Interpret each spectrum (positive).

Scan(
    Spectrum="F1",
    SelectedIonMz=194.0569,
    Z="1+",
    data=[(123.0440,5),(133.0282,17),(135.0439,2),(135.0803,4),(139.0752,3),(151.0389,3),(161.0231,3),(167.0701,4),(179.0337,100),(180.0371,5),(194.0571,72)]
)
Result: Likely calcium adduct ion: CaC4H14N2O4+. Estimated probability 0.63. Observed at 2.2 min.

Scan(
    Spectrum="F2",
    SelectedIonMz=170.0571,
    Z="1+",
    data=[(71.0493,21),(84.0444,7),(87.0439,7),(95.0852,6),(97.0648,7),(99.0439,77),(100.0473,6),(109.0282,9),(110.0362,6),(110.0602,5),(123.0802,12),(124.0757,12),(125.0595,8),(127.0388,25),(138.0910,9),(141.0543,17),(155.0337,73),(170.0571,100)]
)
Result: Small ions: 155.0337 C7H7O4+, 141.0543 C7H9O3+, 127.0388 C6H7O3+, 125.0595 C7H9O2+, 109.0282 C6H5O2+, 99.0439 C5H7O2+, 97.0648 C6H9O+, 87.0439 C4H7O2+, 84.0444 C4H6NO+, 71.0493 C4H7O+. Formula: undetermined. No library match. Observed at 2.2 min.

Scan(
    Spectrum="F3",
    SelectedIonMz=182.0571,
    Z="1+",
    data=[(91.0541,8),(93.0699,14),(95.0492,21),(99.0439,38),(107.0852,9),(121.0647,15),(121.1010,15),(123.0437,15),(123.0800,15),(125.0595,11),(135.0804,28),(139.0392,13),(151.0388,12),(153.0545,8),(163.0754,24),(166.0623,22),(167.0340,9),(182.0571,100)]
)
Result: Small ions: 153.0545 C8H9O3+, 139.0392 C7H7O3+, 125.0595 C7H9O2+, 123.0437 C7H7O2+, 121.0647 C8H9O+, 99.0439 C5H7O2+, 91.0541 C7H7+. Possible markers: 91.0541 (benzyl or tropylium). Formula: undetermined. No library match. Observed at 2.2 min.

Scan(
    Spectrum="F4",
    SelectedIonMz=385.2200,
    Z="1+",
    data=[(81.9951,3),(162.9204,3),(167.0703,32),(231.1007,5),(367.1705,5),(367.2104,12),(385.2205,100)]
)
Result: Neutral losses: H2O to 367.2104. Small ions: 167.0703 C9H11O3+. Tentative formulas, best first: C19H30N4NaO3+ (score 0.15, explains 66%). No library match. Observed at 2.2 min.

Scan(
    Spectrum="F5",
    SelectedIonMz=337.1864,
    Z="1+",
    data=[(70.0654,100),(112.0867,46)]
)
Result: Ion C16H25N4O4+, likely [M+H]+ of C16H24N4O4; structure open. Estimated probability 0.87. Observed at 2.3 min.
Fragment ions: m/z 70.0654 C4H8N+; m/z 112.0867 C5H10N3+

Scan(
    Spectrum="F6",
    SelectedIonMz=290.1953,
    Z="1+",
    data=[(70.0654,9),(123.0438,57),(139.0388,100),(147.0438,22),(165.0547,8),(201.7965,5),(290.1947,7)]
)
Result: Best ion formula, uncertain: C14H28NO5+. A better scan would help confirm this. Estimated probability 0.90. Observed at 2.3 min.
Fragment ions: m/z 70.0654 C4H8N+; m/z 123.0438 C7H7O2+ (C7H21NO3 lost); m/z 139.0388 C7H7O3+ (C7H21NO2 lost); m/z 147.0438 C9H7O2+ (C5H21NO3 lost); m/z 290.1947 C14H28NO5+ (precursor)

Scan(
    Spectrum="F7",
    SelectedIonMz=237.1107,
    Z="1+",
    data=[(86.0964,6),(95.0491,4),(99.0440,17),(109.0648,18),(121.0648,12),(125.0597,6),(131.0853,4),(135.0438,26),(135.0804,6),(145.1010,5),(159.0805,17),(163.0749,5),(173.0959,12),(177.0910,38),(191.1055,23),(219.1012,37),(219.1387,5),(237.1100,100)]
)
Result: Neutral losses: H2O to 219.1012, CH2O2 to 191.1055, C2H4O2 to 177.0910, CH2O2 + H2O to 173.0959. Small ions: 145.1010 C11H13+, 135.0804 C9H11O+, 131.0853 C10H11+, 125.0597 C7H9O2+, 121.0648 C8H9O+, 109.0648 C7H9O+, 99.0440 C5H7O2+, 95.0491 C6H7O+, 86.0964 C5H12N+. Possible markers: 86.0964 (leucine or isoleucine immonium). Formula: undetermined. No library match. Observed at 2.3 min.

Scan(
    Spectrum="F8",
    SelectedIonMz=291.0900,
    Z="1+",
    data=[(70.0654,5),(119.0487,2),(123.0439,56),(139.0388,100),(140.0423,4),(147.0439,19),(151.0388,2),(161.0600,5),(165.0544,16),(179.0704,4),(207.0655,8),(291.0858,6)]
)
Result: Small ions: 139.0388 C7H7O3+, 123.0439 C7H7O2+, 70.0654 C4H8N+. Formula: undetermined. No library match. Observed at 2.3 min.

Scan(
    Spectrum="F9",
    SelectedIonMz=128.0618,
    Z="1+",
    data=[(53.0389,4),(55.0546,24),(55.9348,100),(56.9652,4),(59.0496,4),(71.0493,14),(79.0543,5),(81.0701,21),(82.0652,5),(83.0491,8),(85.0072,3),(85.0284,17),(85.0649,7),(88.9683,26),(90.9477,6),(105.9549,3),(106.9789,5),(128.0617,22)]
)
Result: Formula: undetermined. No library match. Observed at 2.4 min.

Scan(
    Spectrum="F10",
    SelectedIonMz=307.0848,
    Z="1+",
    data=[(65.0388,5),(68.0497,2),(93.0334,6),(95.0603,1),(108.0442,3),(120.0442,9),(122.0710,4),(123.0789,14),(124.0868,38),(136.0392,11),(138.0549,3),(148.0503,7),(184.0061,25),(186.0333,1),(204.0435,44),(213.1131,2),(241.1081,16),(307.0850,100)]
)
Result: Likely Cc1cc(C)nc(NS(=O)(=O)c2ccc(NC=O)cc2)n1 (C13H14N4O3S, [M+H]+). Likely class: Benzene and substituted derivatives. Estimated probability 0.73. Observed at 2.4 min.
Ranked candidates for C13H14N4O3S [M+H]+: Cc1cc(C)nc(NS(=O)(=O)c2ccc(NC=O)cc2)n1 73%; not listed 27%
Fragment ions: m/z 65.0388 C5H5+; m/z 68.0497 C4H6N+; m/z 93.0334 C6H5O+; m/z 108.0442 C6H6NO+ (C7H9N3O2S lost); m/z 120.0442 C7H6NO+ from *c1ccc(NC=O)cc1; m/z 122.0710 C6H8N3+ from *Nc1nc(C)cc(C)n1; m/z 123.0789 C6H9N3+•; m/z 124.0868 C6H10N3+ from *Nc1nc(C)cc(C)n1; m/z 136.0392 C7H6NO2+ (C6H9N3OS lost); m/z 138.0549 C7H8NO2+ (C6H7N3OS lost); m/z 148.0503 C7H6N3O+ (C6H9NO2S lost); m/z 184.0061 C7H6NO3S+ from *S(=O)(=O)c1ccc(NC=O)cc1; m/z 204.0435 C6H10N3O3S+ (C7H5N lost); m/z 213.1131 C12H13N4+ (CH2O3S lost); m/z 241.1081 C13H13N4O+ (H2O2S lost); m/z 307.0850 C13H15N4O3S+ (precursor)

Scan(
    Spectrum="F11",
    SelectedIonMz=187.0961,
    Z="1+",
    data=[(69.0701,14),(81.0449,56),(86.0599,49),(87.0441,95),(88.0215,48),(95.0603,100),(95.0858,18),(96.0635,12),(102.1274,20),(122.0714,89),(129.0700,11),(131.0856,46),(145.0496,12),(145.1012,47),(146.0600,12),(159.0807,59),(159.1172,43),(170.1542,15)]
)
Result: Best ion formula, uncertain: C9H15O4+. A better scan would help confirm this. Much of the strong signal is not assigned to this ion. Observed at 2.4 min.

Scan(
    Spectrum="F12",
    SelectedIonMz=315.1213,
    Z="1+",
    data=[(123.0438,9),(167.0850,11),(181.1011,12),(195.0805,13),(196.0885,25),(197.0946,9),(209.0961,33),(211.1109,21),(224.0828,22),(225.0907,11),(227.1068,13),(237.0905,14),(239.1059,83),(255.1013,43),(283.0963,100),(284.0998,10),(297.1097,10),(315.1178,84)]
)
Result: Neutral losses: CH4O to 283.0963, C2H4O2 to 255.1013. Tentative formulas, best first: C18H19O5+ (score 0.88, explains 89%). The first would be C18H18O5 as [M+H]+. If C18H19O5+: assigned ions: 283.0963 C17H15O4+, 255.1013 C16H15O3+, 239.1059 C16H15O2+, 237.0905 C16H13O2+, 227.1068 C15H15O2+, 225.0907 C15H13O2+, 211.1109 C15H15O+, 209.0961 C15H13O+, 195.0805 C14H11O+, 181.1011 C14H13+, 167.0850 C13H11+, 123.0438 C7H7O2+. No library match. Observed at 2.4 min.

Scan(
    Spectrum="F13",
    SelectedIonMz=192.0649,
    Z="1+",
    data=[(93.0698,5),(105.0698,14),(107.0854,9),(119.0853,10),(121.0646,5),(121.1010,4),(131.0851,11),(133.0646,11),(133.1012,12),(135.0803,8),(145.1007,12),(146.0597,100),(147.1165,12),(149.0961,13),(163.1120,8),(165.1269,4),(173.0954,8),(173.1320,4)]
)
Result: Ion C10H10NO3+, likely [M+H]+ of C10H9NO3; structure open. A better scan would help confirm this. Estimated probability 0.79. Observed at 2.4 min.
Fragment ions: m/z 93.0698 C7H9+ (C3HNO3 lost); m/z 105.0698 C8H9+ (C2HNO3 lost); m/z 121.0646 C8H9O+ (C2HNO2 lost); m/z 133.0646 C9H9O+ (CHNO2 lost); m/z 146.0597 C9H8NO+ (CH2O2 lost)

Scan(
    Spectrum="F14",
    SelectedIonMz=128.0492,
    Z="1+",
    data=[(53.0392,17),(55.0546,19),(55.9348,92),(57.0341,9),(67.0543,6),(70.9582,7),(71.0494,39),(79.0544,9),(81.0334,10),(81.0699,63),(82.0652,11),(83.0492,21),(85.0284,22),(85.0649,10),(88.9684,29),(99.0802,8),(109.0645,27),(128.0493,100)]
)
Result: Small ions: 79.0544 C6H7+. Formula: undetermined. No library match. Observed at 2.4 min.

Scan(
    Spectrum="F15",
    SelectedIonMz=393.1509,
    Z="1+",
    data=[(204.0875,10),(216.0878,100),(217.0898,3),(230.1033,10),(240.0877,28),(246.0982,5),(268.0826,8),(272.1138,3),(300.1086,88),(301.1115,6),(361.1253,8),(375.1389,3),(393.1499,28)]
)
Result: Tentatively COC(=O)NC(C(=O)OC)C(O)Cc1c(C)nc2n(C)c3nc[nH]c3c(=O)n12 (C16H20N6O6, [M+H]+). Estimated probability 0.67. Observed at 2.4 min.
Ranked candidates for C16H20N6O6 [M+H]+: COC(=O)NC(C(=O)OC)C(O)Cc1c(C)nc2n(C)c3nc[nH]c3c(=O)n12 67%; COC(=O)NC(CC(O)c1c(C)nc2n(C)c3nc[nH]c3c(=O)n12)C(=O)OC (in silico) 3%; not listed 30%
Fragment ions: m/z 216.0878 C10H10N5O+ (C6H11NO5 lost); m/z 230.1033 C11H12N5O+ (C5H9NO5 lost); m/z 240.0877 C12H10N5O+ (C4H11NO5 lost); m/z 246.0982 C11H12N5O2+ (C5H9NO4 lost); m/z 268.0826 C13H10N5O2+ (C3H11NO4 lost); m/z 300.1086 C14H14N5O3+ (C2H7NO3 lost); m/z 361.1253 C15H17N6O5+ (CH4O lost); m/z 393.1499 C16H21N6O6+ (precursor)

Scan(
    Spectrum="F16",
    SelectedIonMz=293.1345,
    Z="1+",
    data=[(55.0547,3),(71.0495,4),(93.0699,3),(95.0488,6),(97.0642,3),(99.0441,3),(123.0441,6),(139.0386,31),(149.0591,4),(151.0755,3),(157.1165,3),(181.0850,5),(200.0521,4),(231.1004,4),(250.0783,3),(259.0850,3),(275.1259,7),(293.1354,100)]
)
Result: Best ion formula, uncertain: C14H22NaO5+. This ion alone may not settle the call. Estimated probability 0.58. Observed at 2.4 min.
Fragment ions: m/z 55.0547 C4H7+; m/z 71.0495 C4H7O+; m/z 93.0699 C7H9+; m/z 95.0488 C6H7O+ (C8H15NaO4 lost); m/z 97.0642 C6H9O+ (C8H13NaO4 lost); m/z 99.0441 C5H7O2+ (C9H15NaO3 lost); m/z 123.0441 C7H7O2+ (C7H15NaO3 lost); m/z 139.0386 C7H7O3+ (C7H15NaO2 lost); m/z 149.0591 C9H9O2+ (C5H13NaO3 lost); m/z 151.0755 C9H11O2+ (C5H11NaO3 lost); m/z 181.0850 C10H13O3+ (C4H9NaO2 lost); m/z 275.1259 C14H20NaO4+ (H2O lost); m/z 293.1354 C14H22NaO5+ (precursor)

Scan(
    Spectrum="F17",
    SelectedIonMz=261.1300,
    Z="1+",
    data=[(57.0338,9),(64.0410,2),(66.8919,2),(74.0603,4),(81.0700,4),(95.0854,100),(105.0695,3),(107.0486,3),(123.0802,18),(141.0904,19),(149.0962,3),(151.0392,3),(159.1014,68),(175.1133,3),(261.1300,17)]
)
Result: Small ions: 123.0802 C8H11O+, 95.0854 C7H11+, 57.0338 C3H5O+. Tentative formulas, best first: C10H22NaO6+ (score 0.10, explains 77%). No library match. Observed at 2.4 min.

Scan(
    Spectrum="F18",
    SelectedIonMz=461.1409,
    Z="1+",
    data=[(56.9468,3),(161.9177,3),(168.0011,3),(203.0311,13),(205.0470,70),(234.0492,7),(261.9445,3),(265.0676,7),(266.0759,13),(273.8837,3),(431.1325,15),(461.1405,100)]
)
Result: Ion C21H26NaO10+, likely [M+Na]+ of C21H26O10; structure open. Estimated probability 0.89. Observed at 2.5 min.
Ranked candidates for C21H26O10 [M+Na]+: COc1cc(C(O)C(CO)Oc2c(OC)cc(C(=O)C(O)CO)cc2OC)ccc1O (in silico) 16%; not listed 84%
Fragment ions: m/z 203.0311 C9H8NaO4+; m/z 205.0470 C9H10NaO4+; m/z 234.0492 C10H11NaO5+•; m/z 265.0676 C11H14NaO6+ (C10H12O4 lost); m/z 266.0759 C11H15NaO6+•; m/z 461.1405 C21H26NaO10+ (precursor)

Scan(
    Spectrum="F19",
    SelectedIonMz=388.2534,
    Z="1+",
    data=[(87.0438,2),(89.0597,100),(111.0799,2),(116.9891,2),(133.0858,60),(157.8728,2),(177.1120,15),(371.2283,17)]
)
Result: Likely Octaethylene glycol, OCCOCCOCCOCCOCCOCCOCCOCCO (C16H34O9, [M+NH4]+). Estimated probability 0.90. Observed at 2.5 min.
Ranked candidates for C16H34O9 [M+NH4]+: Octaethylene glycol, OCCOCCOCCOCCOCCOCCOCCOCCO 90%; not listed 10%
Fragment ions: m/z 89.0597 C4H9O2+ from *CCOCCO; m/z 133.0858 C6H13O3+ from *CCOCCOCCO; m/z 177.1120 C8H17O4+ from *CCOCCOCCOCCO; m/z 371.2283 C16H35O9+ (NH3 lost)

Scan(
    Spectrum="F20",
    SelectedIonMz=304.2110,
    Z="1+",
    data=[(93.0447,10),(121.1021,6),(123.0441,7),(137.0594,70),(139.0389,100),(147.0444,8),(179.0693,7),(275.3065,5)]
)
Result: Best ion formula, uncertain: C15H30NO5+. This ion alone may not settle the call. Estimated probability 0.72. Observed at 2.5 min.
Fragment ions: m/z 121.1021 C9H13+ (C6H17NO5 lost); m/z 123.0441 C7H7O2+ (C8H23NO3 lost); m/z 137.0594 C8H9O2+ (C7H21NO3 lost); m/z 139.0389 C7H7O3+ (C8H23NO2 lost); m/z 147.0444 C9H7O2+ (C6H23NO3 lost)

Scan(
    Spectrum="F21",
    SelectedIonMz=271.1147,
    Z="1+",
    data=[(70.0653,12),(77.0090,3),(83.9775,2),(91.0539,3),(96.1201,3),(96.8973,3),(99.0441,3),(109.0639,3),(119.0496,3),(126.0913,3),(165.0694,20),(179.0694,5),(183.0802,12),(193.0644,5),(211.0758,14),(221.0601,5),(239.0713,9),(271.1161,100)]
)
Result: Small ions: 126.0913 C7H12NO+, 99.0441 C5H7O2+, 91.0539 C7H7+, 70.0653 C4H8N+. Possible markers: 70.0653 (proline immonium). Formula: undetermined. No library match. Observed at 2.5 min.

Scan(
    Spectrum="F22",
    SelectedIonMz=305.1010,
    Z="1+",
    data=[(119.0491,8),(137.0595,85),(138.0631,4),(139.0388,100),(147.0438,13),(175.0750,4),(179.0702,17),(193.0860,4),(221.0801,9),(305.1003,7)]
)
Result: Tentatively Symplocosidin, COc1cc(C2Oc3cc(O)cc(O)c3CC2O)ccc1O (C16H16O6, [M+H]+). Estimated probability 0.58. Observed at 2.6 min.
Ranked candidates for C16H16O6 [M+H]+: Symplocosidin, COc1cc(C2Oc3cc(O)cc(O)c3CC2O)ccc1O 58%; 4'-O-Methylcatechin, COc1ccc(C2Oc3cc(O)cc(O)c3CC2O)cc1O 10%; not listed 32%
Fragment ions: m/z 119.0491 C8H7O+ (C8H10O5 lost); m/z 137.0595 C8H9O2+ (C8H8O4 lost); m/z 139.0388 C7H7O3+ (C9H10O3 lost); m/z 147.0438 C9H7O2+ (C7H10O4 lost); m/z 175.0750 C11H11O2+ (C5H6O4 lost); m/z 179.0702 C10H11O3+ (C6H6O3 lost); m/z 193.0860 C11H13O3+ (C5H4O3 lost); m/z 221.0801 C12H13O4+ (C4H4O2 lost); m/z 305.1003 C16H17O6+ (precursor)

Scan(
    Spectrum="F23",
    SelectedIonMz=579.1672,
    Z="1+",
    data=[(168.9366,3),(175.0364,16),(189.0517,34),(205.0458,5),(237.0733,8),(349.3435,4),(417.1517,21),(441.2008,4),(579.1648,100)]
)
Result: Best ion formula, uncertain: C25H32NaO14+. Estimated probability 0.54. Observed at 2.6 min.
Fragment ions: m/z 175.0364 C8H8NaO3+; m/z 189.0517 C9H10NaO3+; m/z 237.0733 C10H14NaO5+; m/z 417.1517 C20H26NaO8+ (C5H6O6 lost); m/z 579.1648 C25H32NaO14+ (precursor)

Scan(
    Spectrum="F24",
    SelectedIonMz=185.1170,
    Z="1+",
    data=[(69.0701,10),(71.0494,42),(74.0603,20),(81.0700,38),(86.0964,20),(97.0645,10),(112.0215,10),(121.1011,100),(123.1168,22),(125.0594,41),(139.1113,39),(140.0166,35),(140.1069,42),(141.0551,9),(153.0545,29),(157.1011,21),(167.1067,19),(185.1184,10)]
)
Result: Neutral losses: H2O to 167.1067, CH2O2 to 139.1113, CH2O2 + H2O to 121.1011. Small ions: 167.1067 C10H15O2+, 141.0551 C7H9O3+, 140.1069 C8H14NO+, 139.1113 C9H15O+, 125.0594 C7H9O2+, 123.1168 C9H15+, 121.1011 C9H13+, 97.0645 C6H9O+, 81.0700 C6H9+, 71.0494 C4H7O+, 69.0701 C5H9+. Formula: undetermined. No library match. Observed at 2.6 min.

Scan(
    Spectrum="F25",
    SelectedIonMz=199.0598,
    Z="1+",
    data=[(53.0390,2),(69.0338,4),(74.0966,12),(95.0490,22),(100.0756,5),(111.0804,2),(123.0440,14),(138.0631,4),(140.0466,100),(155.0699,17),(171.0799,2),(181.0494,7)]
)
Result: Likely Syringic acid, COc1cc(C(=O)O)cc(OC)c1O (C9H10O5, [M+H]+). Estimated probability 0.79. Observed at 2.6 min.
Ranked candidates for C9H10O5 [M+H]+: Syringic acid, COc1cc(C(=O)O)cc(OC)c1O 79%; not listed 21%
Fragment ions: m/z 95.0490 C6H7O+ (C3H4O4 lost); m/z 123.0440 C7H7O2+ (C2H4O3 lost); m/z 140.0466 C7H8O3+•; m/z 155.0699 C8H11O3+ (CO2 lost); m/z 181.0494 C9H9O4+ (H2O lost)

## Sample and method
Sample origin: Homo sapiens
Acquired on: Q Exactive
Method: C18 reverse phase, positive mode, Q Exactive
Time: visit 2
Treatment: sleep restriction/sleep loss
Extract: ethanol-water (9:1)
Material: stool
Dataset: ONR Primary - Stool
Tags: metabolomics, GNPS, Humans, Sleep
Accession: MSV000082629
